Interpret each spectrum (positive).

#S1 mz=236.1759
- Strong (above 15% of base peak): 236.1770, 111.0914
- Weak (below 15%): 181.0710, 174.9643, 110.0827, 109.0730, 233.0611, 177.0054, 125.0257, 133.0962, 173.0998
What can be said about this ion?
Small ions: 111.0914 C6H11N2+. No formula scored well. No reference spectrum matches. tR 137 s.

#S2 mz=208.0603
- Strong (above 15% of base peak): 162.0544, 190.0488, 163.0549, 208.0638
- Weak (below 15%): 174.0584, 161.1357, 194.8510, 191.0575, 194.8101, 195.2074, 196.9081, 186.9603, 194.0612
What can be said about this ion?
Ion C10H10NO4+, likely [M+H]+ of C10H9NO4; structure open. A better scan would help confirm this. (p = 0.92). tR 91 s.
Annotated peaks: m/z 190.0488 C10H8NO3+ | m/z 162.0544 C9H8NO2+

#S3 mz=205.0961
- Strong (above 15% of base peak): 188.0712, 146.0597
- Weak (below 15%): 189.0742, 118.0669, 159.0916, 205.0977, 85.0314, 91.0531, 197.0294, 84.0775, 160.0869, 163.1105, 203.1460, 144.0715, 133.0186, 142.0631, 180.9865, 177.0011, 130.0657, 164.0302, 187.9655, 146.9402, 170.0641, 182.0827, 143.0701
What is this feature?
Likely Tryptophan, NC(Cc1c[nH]c2ccccc12)C(=O)O (C11H12N2O2, [M+H]+). A better scan would help confirm this. (p = 0.72). tR 54 s.
Annotated peaks: m/z 205.0977 C11H13N2O2+ precursor | m/z 188.0712 C11H10NO2+ | m/z 159.0916 C10H11N2+ tryptophan immonium | m/z 146.0597 C9H8NO+ | m/z 91.0531 C7H7+
Possible structures for C11H12N2O2 [M+H]+ (probability): Tryptophan, NC(Cc1c[nH]c2ccccc12)C(=O)O, p=0.72 | none of these, p=0.28

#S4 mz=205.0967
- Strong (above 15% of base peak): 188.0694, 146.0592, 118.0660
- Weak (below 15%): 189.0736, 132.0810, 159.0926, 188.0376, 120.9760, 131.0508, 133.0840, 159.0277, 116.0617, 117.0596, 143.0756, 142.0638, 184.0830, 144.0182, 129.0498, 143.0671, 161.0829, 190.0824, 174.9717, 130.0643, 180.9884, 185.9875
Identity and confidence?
Likely Tryptophan, NC(Cc1c[nH]c2ccccc12)C(=O)O (C11H12N2O2, [M+H]+). Likely class: Indoles and derivatives. A better scan would help confirm this. (p = 0.87). tR 52 s.
Annotated peaks: m/z 188.0694 C11H10NO2+ | m/z 159.0926 C10H11N2+ tryptophan immonium | m/z 146.0592 C9H8NO+ | m/z 132.0810 C9H10N+ | m/z 118.0660 C8H8N+
Possible structures for C11H12N2O2 [M+H]+ (probability): Tryptophan, NC(Cc1c[nH]c2ccccc12)C(=O)O, p=0.87 | none of these, p=0.13

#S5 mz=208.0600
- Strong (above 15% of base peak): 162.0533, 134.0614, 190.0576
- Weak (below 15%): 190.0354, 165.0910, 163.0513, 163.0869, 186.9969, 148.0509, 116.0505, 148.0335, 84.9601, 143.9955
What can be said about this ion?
Ion formula C10H10NO4+; adduct and structure open. A better scan would help confirm this. tR 90 s.

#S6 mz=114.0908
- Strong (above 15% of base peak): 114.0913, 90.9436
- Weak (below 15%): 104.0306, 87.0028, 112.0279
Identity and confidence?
Tentative composition C6H12NO+. tR 61 s.

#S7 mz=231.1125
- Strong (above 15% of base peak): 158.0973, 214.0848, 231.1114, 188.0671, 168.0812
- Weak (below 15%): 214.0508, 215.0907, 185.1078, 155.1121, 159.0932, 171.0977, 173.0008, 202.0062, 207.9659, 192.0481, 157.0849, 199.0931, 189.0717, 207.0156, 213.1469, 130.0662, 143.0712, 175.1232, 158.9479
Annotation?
Likely Tetrahydroharman-3-carboxylic acid, CC1NC(C(=O)O)Cc2c1[nH]c1ccccc21 (C13H14N2O2, [M+H]+). Likely class: Harmala alkaloids. A better scan would help confirm this. (p = 0.77). tR 105 s.
Annotated peaks: m/z 231.1114 C13H15N2O2+ precursor | m/z 214.0848 C13H12NO2+ | m/z 185.1078 C12H13N2+ | m/z 175.1232 C11H15N2+ | m/z 168.0812 C12H10N+ | m/z 158.0973 C11H12N+
Possible structures for C13H14N2O2 [M+H]+ (probability): Tetrahydroharman-3-carboxylic acid, CC1NC(C(=O)O)Cc2c1[nH]c1ccccc21, p=0.77 | none of these, p=0.23

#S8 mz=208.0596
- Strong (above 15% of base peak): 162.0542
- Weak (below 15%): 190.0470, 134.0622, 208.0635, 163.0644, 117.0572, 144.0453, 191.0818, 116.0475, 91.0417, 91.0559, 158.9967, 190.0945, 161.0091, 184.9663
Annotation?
Tentative composition C10H10NO4+. (p = 0.67). tR 92 s.
Annotated peaks: m/z 162.0542 C9H8NO2+ | m/z 144.0453 C9H6NO+
Possible structures for C10H9NO4 [M+H]+ (probability): JS-1, O=C(O)C1Cc2cc(O)c(O)cc2C=N1, p=0.07 | 2,3-dihydro-1H-indole-2,7-dicarboxylic acid, O=C(O)c1cccc2c1NC(C(=O)O)C2, p=0.04 | O=C1NC(C(=O)O)Cc2ccc(O)cc21, p=0.03 | none of these, p=0.86
